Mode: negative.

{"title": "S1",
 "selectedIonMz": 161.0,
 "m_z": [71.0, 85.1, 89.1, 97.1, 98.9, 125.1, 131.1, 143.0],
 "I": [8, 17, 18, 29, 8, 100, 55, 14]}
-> Ion formula probably C6H3Cl2O-. May be an in-source fragment. Eluted at 23.3 min. Collision energy 35.

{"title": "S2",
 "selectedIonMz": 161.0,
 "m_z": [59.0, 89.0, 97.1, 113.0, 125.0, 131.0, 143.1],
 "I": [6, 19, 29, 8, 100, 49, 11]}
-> Ion formula probably C6H3Cl2O-. May be an in-source fragment. Eluted at 23.8 min. Collision energy 35.

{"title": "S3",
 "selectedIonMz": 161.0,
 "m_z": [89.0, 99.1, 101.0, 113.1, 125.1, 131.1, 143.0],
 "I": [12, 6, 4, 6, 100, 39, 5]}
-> Ion formula probably C6H3Cl2O-. May be an in-source fragment. Eluted at 23.4 min. Collision energy 35.

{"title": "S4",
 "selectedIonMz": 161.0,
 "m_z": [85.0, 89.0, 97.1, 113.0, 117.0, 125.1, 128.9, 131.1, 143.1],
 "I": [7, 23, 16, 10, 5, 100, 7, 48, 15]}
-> Ion formula probably C6H3Cl2O-. May be an in-source fragment. Eluted at 23.5 min. Collision energy 35.

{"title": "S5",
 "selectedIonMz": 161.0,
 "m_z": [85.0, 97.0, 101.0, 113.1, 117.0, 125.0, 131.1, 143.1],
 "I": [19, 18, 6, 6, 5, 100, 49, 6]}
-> Ion formula probably C6H3Cl2O-. May be an in-source fragment. Eluted at 23.5 min. Collision energy 35.

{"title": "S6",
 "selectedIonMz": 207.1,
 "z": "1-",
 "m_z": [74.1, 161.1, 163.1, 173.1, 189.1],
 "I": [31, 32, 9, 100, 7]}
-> Ion formula probably C10H11N2OS-. May be an in-source fragment. Eluted at 23.3 min. Collision energy 35.

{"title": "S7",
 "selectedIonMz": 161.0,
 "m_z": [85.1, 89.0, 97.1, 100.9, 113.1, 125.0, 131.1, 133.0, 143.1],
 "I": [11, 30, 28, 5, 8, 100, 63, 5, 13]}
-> Ion formula probably C6H3Cl2O-. May be an in-source fragment. Eluted at 23.4 min. Collision energy 35.

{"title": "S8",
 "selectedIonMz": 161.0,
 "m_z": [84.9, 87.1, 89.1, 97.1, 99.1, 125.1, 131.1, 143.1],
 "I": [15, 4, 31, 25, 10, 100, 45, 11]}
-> Ion formula C6H3Cl2O-; adduct and structure open. May be an in-source fragment. Eluted at 23.1 min. Collision energy 35.

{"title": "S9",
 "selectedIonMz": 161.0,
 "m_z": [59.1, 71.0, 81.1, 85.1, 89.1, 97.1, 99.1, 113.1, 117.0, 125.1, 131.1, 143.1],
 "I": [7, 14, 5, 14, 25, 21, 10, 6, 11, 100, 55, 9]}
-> Ion formula probably C6H3Cl2O-. May be an in-source fragment. Eluted at 23.6 min. Collision energy 35.

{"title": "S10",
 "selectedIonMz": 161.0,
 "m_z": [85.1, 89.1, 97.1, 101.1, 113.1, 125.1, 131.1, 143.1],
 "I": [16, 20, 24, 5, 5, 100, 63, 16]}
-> Ion formula C6H3Cl2O-; adduct and structure open. May be an in-source fragment. Eluted at 23.1 min. Collision energy 35.

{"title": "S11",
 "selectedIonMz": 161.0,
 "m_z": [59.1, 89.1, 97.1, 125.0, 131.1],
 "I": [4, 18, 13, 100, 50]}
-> Ion formula C6H3Cl2O-; adduct and structure open. May be an in-source fragment. Eluted at 23.1 min. Collision energy 35.

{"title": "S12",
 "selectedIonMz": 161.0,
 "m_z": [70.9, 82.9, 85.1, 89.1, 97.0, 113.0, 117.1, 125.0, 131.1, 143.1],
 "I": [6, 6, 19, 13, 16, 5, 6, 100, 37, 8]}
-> Ion formula probably C6H3Cl2O-. May be an in-source fragment. Eluted at 23.8 min. Collision energy 35.

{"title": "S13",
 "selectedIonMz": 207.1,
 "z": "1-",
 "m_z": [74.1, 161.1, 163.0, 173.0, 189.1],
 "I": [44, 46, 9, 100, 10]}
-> Ion formula probably C10H11N2OS-. May be an in-source fragment. Eluted at 23.3 min. Collision energy 35.

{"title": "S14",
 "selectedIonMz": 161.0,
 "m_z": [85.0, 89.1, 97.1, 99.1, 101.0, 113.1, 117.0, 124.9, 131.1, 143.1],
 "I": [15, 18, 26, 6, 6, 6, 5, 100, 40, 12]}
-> Ion formula probably C6H3Cl2O-. May be an in-source fragment. Eluted at 23.3 min. Collision energy 35.

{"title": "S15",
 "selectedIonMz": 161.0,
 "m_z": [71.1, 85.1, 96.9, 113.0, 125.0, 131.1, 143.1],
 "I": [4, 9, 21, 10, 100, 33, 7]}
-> Ion formula probably C6H3Cl2O-. May be an in-source fragment. Eluted at 23.8 min. Collision energy 35.

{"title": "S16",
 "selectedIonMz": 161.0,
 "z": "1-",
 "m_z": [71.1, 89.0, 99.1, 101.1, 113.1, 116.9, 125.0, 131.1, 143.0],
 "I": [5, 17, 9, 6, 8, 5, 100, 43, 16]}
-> Ion formula probably C6H3Cl2O-. May be an in-source fragment. Eluted at 23.2 min. Collision energy 35.

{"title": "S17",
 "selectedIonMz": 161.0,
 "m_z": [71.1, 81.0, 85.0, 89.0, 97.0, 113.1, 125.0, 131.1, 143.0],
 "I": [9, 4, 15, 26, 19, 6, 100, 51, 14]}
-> Ion formula probably C6H3Cl2O-. May be an in-source fragment. Eluted at 23.7 min. Collision energy 35.

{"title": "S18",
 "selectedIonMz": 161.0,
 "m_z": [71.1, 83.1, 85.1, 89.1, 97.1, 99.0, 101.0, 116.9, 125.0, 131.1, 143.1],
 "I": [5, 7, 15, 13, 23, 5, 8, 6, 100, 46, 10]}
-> Ion formula probably C6H3Cl2O-. May be an in-source fragment. Eluted at 23.7 min. Collision energy 35.

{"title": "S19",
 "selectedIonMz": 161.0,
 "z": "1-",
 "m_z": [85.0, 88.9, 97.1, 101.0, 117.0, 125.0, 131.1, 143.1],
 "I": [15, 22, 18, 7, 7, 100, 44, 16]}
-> Ion formula probably C6H3Cl2O-. May be an in-source fragment. Eluted at 23.2 min. Collision energy 35.

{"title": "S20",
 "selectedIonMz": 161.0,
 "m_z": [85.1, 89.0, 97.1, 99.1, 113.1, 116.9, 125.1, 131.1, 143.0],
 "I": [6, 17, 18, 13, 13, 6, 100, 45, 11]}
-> Ion formula probably C6H3Cl2O-. May be an in-source fragment. Eluted at 23.5 min. Collision energy 35.

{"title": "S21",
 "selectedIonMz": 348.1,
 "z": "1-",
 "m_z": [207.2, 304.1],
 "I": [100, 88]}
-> Ion formula probably C16H18N3O4S-. This scan alone may not settle the call. Eluted at 23.6 min. Collision energy 35.

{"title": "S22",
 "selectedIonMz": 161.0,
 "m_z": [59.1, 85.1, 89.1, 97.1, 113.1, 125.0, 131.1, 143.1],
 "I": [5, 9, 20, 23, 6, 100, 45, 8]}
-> Ion formula probably C6H3Cl2O-. May be an in-source fragment. Eluted at 23.6 min. Collision energy 35.

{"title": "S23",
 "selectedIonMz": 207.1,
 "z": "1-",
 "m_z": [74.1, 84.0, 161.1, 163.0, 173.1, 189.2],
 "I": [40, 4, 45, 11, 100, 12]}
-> Ion formula probably C10H11N2OS-. May be an in-source fragment. Eluted at 23.4 min. Collision energy 35.

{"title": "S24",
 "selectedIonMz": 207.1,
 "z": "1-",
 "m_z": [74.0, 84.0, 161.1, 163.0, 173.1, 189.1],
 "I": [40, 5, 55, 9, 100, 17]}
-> Ion formula probably C10H11N2OS-. May be an in-source fragment. Eluted at 23.4 min. Collision energy 35.

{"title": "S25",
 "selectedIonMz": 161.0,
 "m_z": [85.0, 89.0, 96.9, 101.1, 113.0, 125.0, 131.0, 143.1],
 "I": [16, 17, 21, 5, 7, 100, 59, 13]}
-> Ion formula C6H3Cl2O-; adduct and structure open. May be an in-source fragment. Eluted at 23.2 min. Collision energy 35.

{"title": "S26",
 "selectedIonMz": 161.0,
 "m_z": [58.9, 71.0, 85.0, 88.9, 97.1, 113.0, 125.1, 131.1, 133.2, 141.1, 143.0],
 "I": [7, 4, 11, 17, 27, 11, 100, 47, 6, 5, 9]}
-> Ion formula probably C6H3Cl2O-. May be an in-source fragment. Eluted at 23.4 min. Collision energy 35.

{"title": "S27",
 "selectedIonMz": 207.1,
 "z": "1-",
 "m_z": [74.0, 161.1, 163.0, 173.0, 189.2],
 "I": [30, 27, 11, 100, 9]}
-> Ion formula probably C10H11N2OS-. May be an in-source fragment. Eluted at 23.3 min. Collision energy 35.

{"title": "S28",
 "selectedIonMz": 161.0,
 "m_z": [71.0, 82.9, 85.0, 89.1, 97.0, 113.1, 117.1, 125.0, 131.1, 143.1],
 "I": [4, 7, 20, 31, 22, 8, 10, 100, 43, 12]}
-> Ion formula probably C6H3Cl2O-. May be an in-source fragment. Eluted at 23.7 min. Collision energy 35.

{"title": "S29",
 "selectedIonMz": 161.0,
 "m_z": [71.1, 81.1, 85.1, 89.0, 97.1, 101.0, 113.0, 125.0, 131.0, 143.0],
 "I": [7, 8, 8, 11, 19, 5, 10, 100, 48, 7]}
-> Ion formula probably C6H3Cl2O-. May be an in-source fragment. Eluted at 23.9 min. Collision energy 35.

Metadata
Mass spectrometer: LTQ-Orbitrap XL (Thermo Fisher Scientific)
Sample: blank or medium control
Study: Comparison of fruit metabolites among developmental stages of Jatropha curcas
